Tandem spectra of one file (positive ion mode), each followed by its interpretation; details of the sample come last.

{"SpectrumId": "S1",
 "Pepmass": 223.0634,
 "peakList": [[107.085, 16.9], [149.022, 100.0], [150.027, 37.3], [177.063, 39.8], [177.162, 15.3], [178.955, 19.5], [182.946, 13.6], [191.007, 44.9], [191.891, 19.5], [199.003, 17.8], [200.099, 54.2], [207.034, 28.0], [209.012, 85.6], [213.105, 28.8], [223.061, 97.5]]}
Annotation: Likely siloxane background ion. A better scan would help confirm this. Estimated probability 0.93. RT = 4.9 min

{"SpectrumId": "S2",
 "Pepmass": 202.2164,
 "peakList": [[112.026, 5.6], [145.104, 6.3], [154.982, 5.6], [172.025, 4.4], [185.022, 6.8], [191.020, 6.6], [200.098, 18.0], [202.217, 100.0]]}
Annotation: Tentative composition C12H28NO+. RT = 4.1 min

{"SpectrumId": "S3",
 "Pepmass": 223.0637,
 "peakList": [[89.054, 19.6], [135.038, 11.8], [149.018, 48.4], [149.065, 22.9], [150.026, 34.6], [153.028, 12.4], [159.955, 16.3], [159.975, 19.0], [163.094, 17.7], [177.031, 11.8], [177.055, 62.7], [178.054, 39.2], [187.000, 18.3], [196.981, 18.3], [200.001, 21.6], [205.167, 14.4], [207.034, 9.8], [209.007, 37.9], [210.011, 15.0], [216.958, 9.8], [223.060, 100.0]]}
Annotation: Likely siloxane background ion. A better scan would help confirm this. Estimated probability 0.93. RT = 4.9 min

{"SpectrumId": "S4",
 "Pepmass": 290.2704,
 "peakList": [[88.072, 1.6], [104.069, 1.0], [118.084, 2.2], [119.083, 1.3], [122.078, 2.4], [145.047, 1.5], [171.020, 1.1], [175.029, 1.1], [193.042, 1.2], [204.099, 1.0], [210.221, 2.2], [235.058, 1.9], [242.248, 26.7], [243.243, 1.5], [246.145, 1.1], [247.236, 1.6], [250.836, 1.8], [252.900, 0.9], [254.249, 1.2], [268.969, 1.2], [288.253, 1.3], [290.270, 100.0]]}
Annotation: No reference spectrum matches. Ranked ion formulas (unconfirmed): C16H36NO3+ 0.26. RT = 5.3 min

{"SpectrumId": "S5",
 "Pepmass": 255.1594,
 "peakList": [[95.079, 10.6], [108.085, 7.2], [119.084, 8.6, "C9H11+"], [125.091, 12.7], [135.082, 9.6], [137.078, 6.5], [139.074, 12.7, "C8H11O2+"], [149.136, 9.2], [151.147, 8.2, "C11H19+"], [175.151, 6.8], [177.023, 8.6], [193.160, 4.8, "C13H21O+ (loss of CH2O3)"], [195.060, 12.7], [195.139, 100.0, "C12H19O2+ (loss of C2H4O2)"], [196.141, 18.2], [198.987, 6.5], [203.018, 8.6], [237.151, 10.3], [239.151, 10.3], [242.036, 7.9], [243.110, 6.5], [255.156, 28.4, "C14H23O4+ precursor"]]}
Annotation: Tentative composition C14H23O4+. Estimated probability 0.53. RT = 4.8 min

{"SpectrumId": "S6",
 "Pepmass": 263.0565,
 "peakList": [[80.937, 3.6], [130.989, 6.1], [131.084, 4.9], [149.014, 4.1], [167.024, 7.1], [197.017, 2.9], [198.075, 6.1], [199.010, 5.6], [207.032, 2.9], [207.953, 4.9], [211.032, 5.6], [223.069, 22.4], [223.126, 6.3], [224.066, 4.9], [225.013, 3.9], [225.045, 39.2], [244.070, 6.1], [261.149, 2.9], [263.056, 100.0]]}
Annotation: Likely siloxane background ion. A better scan would help confirm this. Estimated probability 0.93. RT = 4.6 min

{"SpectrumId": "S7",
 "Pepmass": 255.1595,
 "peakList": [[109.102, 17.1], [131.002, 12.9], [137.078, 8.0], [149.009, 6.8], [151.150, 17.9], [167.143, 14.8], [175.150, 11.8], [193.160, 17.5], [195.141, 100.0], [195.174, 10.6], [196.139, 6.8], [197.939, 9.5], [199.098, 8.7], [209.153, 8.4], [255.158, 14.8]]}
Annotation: The ion is C14H23O4+. A better scan would help confirm this. Some main peaks are unassigned, so the spectrum may be mixed. RT = 4.8 min

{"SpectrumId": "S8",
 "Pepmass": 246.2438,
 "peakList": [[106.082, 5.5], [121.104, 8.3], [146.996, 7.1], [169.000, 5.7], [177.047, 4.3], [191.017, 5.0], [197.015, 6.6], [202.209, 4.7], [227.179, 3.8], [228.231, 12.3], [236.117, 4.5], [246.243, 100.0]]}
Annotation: Tentative composition C14H32NO2+. RT = 4.1 min

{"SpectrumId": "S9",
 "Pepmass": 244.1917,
 "peakList": [[85.048, 11.1], [97.100, 9.3, "C7H13+"], [127.130, 7.7], [128.105, 8.0], [135.114, 4.9], [138.144, 5.6], [140.149, 6.5], [149.089, 8.9], [163.144, 13.9], [165.163, 6.8, "C12H21+ (loss of CH5NO3)"], [175.019, 11.4], [180.175, 9.3, "C12H22N+ (loss of CH2O2 + H2O)"], [181.145, 4.0], [192.881, 6.8], [224.152, 7.7], [225.218, 6.5], [226.180, 100.0, "C13H24NO2+ (loss of H2O)"], [226.218, 5.2], [227.184, 27.1], [227.224, 7.1], [228.233, 3.4]]}
Annotation: Tentatively N-Undecanoylglycine, CCCCCCCCCCC(=O)NCC(=O)O or a related isomer (C13H25NO3, [M+H]+). Estimated probability 0.57. RT = 4.2 min.
Ranked candidates for C13H25NO3 [M+H]+: N-Undecanoylglycine, CCCCCCCCCCC(=O)NCC(=O)O 0.57; something else 0.43

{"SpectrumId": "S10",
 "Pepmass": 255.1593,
 "peakList": [[107.083, 2.5], [109.098, 5.3], [135.078, 5.8], [135.114, 3.4], [137.094, 4.6], [139.065, 2.5], [149.133, 6.3, "C11H17+"], [151.145, 8.6], [152.152, 3.4], [153.089, 3.5], [167.142, 6.2, "C11H19O+ (loss of C3H4O3)"], [175.146, 7.2, "C13H19+ (loss of CH4O4)"], [191.139, 3.4], [193.158, 3.2], [194.155, 2.3], [195.099, 3.0], [195.138, 100.0, "C12H19O2+ (loss of C2H4O2)"], [196.142, 26.0], [197.143, 4.8], [199.093, 4.4], [237.147, 3.6], [255.159, 56.1, "C14H23O4+ precursor"]]}
Annotation: Tentative composition C14H23O4+. A better scan would help confirm this. Estimated probability 0.74. RT = 4.8 min

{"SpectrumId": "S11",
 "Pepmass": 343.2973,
 "peakList": [[79.050, 5.0], [81.062, 4.2], [89.058, 5.2], [96.993, 5.9], [99.041, 5.2], [149.010, 5.9], [152.952, 4.8], [214.914, 2.7], [240.161, 4.0], [240.232, 100.0, "C15H30NO+"], [241.122, 4.0], [241.235, 30.6], [242.939, 2.9], [258.021, 3.4], [294.948, 5.7], [305.136, 4.6], [323.192, 5.2], [324.083, 2.7], [325.265, 3.6], [329.205, 4.6], [341.269, 4.4], [343.299, 18.7]]}
Annotation: Tentative composition C19H39N2O3+. Estimated probability 0.67. RT = 5.2 min

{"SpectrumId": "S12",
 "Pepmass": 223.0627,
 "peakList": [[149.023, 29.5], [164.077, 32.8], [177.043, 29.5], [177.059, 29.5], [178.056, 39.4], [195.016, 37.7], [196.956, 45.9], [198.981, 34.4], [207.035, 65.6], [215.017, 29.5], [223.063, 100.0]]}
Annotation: Likely siloxane background ion. A better scan would help confirm this. Estimated probability 0.93. RT = 4.8 min

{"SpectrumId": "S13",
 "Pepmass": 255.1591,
 "peakList": [[109.098, 6.4], [125.101, 15.6], [137.095, 12.1, "C9H13O+"], [139.073, 6.7, "C8H11O2+"], [149.128, 8.6], [151.151, 8.9], [162.018, 7.5], [175.128, 6.7], [177.004, 6.2], [193.155, 12.3], [195.137, 100.0, "C12H19O2+ (loss of C2H4O2)"], [196.144, 19.0], [198.114, 7.8], [199.091, 8.6], [209.153, 8.3, "C13H21O2+ (loss of CH2O2)"], [211.146, 7.0], [220.139, 6.4], [225.026, 7.0], [232.952, 6.7], [237.155, 19.3], [239.016, 7.5], [255.157, 42.4, "C14H23O4+ precursor"]]}
Annotation: Ion C14H23O4+, likely [M+H]+ of C14H22O4; structure open. Estimated probability 0.74. RT = 4.7 min

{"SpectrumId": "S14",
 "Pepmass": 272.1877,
 "peakList": [[84.041, 4.0], [109.094, 2.7], [136.087, 4.2], [139.074, 11.6, "C8H11O2+"], [145.008, 2.7], [147.091, 7.1], [149.098, 8.0], [149.133, 7.8, "C11H17+"], [151.149, 11.1, "C11H19+"], [175.147, 4.9, "C13H19+ (loss of CH7NO4)"], [183.036, 3.3], [191.146, 13.5], [193.158, 14.0, "C13H21O+ (loss of CH5NO3)"], [195.025, 4.9], [195.138, 24.2, "C12H19O2+ (loss of C2H7NO2)"], [196.141, 9.3], [197.007, 3.8], [203.000, 8.2], [255.082, 7.6], [255.160, 100.0, "C14H23O4+ (loss of NH3)"], [256.159, 11.3]]}
Annotation: Tentative composition C14H26NO4+. Estimated probability 0.59. RT = 4.8 min

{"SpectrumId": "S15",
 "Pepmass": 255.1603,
 "peakList": [[85.024, 8.6], [91.036, 5.3], [109.099, 9.8], [123.075, 6.5], [125.094, 5.0], [137.090, 4.8], [139.070, 12.4], [140.079, 5.5], [149.128, 5.7], [150.972, 8.4], [151.145, 14.8], [151.163, 8.1], [167.146, 15.1], [177.136, 6.2], [191.142, 10.5, "C13H19O+ (loss of CH2O2 + H2O)"], [193.149, 14.1], [195.139, 100.0, "C12H19O2+ (loss of C2H4O2)"], [196.146, 11.2], [227.944, 6.7], [237.157, 5.0], [238.156, 5.7], [255.160, 58.6, "C14H23O4+ precursor"]]}
Annotation: Ion C14H23O4+, likely [M+H]+ of C14H22O4; structure open. A better scan would help confirm this. Estimated probability 0.85. RT = 4.8 min

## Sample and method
Instrument: maXis 4G
Study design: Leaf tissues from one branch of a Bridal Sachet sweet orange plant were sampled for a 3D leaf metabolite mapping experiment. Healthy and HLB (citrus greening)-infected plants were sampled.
Run type: blank
Dataset: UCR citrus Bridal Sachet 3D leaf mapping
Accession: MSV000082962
